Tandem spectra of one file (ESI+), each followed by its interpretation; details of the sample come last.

dict(spectrum_id=1, prec_mz=211.0968, charge="1+", mz_array=[80.948,87.044,105.034,107.086,109.065,109.101,123.081,135.117,146.030,149.060,150.063,151.039,151.112,153.092], intensity_array=[14,7,65,5,6,5,5,6,5,100,13,8,7,5], ion=["","C4H7O2+","C7H5O+","C8H11+","C7H9O+","C8H13+","C8H11O+","","","C9H9O2+","","C8H7O3+","","C9H13O2+"])
[M+H]+ of C11H14O4; a weak lead is 2-(2-Hydroxyethoxy)ethyl benzoate, O=C(OCCOCCO)c1ccccc1 or something close to it. Class: Benzene and substituted derivatives. Confidence 0.52. Retention 3.2 min.
Structure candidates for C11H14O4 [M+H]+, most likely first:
- 0.42 2-(2-Hydroxyethoxy)ethyl benzoate, O=C(OCCOCCO)c1ccccc1
- 0.58 something else

dict(spectrum_id=2, prec_mz=215.1282, charge="1+", mz_array=[69.070,71.049,80.948,85.065,90.977,95.086,97.065,99.044,123.081,132.903,181.087,181.122,197.154,198.186], intensity_array=[13,13,100,12,27,28,76,19,27,11,12,32,11,17], ion=["C5H9+","C4H7O+","","C5H9O+","","C7H11+","C6H9O+","C5H7O2+","C8H11O+","","C10H13O3+","","",""])
C11H19O4+; most likely C11H18O4 as [M+H]+. No structure assigned. Confidence 0.77. Retention 3.2 min.

dict(spectrum_id=3, prec_mz=239.1623, charge="1+", mz_array=[60.081,73.029,85.028,89.060,97.065,109.065,123.081,133.086,137.060,163.076,181.049,193.123,195.123,239.162], intensity_array=[14,18,10,36,11,14,28,17,19,10,12,8,15,100], ion=["","C3H5O2+","C4H5O2+","","C6H9O+","C7H9O+","C8H11O+","","","","","","","precursor"])
Tentative composition C12H24NaO3+. This spectrum alone may not be enough to confirm it. Confidence 0.63. Retention 3.2 min.

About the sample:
Instrument: Q Exactive
Study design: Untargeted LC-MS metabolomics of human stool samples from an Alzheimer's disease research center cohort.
Sample metadata: run type: blank
Project: U19 Stanford ADRC Samples
Tags: metabolomics, stool samples
Repository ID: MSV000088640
